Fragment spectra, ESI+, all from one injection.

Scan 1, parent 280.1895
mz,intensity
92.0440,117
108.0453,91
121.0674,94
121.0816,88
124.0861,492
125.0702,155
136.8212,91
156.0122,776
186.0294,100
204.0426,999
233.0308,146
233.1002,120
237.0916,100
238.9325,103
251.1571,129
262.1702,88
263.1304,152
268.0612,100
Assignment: Ion formula probably C16H26NO3+. This scan alone may not settle the call. tR 2.3 min.

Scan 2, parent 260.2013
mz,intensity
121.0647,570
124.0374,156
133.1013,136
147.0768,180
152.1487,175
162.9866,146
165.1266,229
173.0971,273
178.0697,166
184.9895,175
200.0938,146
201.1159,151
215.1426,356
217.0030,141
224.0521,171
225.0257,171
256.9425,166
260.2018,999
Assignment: Ion formula probably C17H26NO+. tR 3.0 min.

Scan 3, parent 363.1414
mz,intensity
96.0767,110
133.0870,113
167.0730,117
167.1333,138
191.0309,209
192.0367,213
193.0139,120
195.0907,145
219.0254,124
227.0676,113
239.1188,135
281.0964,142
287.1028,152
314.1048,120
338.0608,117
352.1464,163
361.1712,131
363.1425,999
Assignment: Ion formula probably C17H24NaO7+. Another ion of the same compound would help confirm this. tR 3.0 min.

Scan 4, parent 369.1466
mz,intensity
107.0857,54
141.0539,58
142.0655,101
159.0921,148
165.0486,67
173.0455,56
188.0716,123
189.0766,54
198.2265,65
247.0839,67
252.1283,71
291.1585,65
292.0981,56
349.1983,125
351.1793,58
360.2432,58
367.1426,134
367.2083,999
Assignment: Ion formula probably C20H21N2O5+. This scan alone may not settle the call. Some main peaks are unassigned, so the spectrum may be mixed. tR 3.2 min.

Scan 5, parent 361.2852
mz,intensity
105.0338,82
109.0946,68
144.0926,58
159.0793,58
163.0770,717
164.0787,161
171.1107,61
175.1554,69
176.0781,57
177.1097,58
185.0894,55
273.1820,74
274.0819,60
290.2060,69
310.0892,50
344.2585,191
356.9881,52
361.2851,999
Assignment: Ion formula probably C22H37N2O2+. Another ion of the same compound would help confirm this. tR 4.2 min.

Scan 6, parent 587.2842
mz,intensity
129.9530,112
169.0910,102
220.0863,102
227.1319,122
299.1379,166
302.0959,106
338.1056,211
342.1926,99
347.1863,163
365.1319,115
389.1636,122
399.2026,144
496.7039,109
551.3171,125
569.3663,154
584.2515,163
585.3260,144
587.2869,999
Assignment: Ion formula probably C33H39N4O6+. This scan alone may not settle the call. tR 4.5 min.

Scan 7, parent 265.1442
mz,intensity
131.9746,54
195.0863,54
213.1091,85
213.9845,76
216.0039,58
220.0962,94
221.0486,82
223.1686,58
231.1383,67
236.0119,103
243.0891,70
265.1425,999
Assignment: Ion formula probably C15H21O4+. This scan alone may not settle the call. tR 4.7 min.

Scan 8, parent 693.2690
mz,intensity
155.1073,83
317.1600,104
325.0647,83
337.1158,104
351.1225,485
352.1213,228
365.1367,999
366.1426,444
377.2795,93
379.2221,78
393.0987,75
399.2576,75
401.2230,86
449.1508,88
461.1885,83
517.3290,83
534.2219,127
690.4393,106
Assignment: Small ions: 155.1073 C9H15O2+. tR 5.6 min.

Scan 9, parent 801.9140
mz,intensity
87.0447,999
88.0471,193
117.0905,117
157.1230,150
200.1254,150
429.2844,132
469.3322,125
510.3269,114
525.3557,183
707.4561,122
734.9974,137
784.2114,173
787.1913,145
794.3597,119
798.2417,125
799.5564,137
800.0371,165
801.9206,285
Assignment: Small ions: 157.1230 C9H17O2+, 87.0447 C4H7O2+. tR 10.1 min.

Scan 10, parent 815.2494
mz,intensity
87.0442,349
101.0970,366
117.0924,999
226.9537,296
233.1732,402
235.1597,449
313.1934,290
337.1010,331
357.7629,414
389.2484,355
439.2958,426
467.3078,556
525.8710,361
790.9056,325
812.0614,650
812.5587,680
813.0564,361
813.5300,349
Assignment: Small ions: 87.0442 C4H7O2+. tR 10.9 min.

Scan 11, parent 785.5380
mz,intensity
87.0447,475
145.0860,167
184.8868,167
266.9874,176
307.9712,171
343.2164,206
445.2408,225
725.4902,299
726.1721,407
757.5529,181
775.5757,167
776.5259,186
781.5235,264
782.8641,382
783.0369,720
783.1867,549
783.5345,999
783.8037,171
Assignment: Small ions: 145.0860 C7H13O3+, 87.0447 C4H7O2+. tR 10.9 min.

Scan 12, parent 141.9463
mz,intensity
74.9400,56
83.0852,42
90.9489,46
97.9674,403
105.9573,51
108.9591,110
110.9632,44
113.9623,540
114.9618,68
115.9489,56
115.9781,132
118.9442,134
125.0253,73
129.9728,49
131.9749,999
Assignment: Likely inorganic or metal-containing ion. tR 12.1 min.

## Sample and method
Species: Homo sapiens
Mass spectrometer: maXis
Study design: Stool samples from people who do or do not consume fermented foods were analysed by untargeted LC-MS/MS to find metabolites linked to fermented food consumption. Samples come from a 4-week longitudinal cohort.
Material: feces
Project: Danone fermentation study
Tags: fecal, fermentation, fermented foods
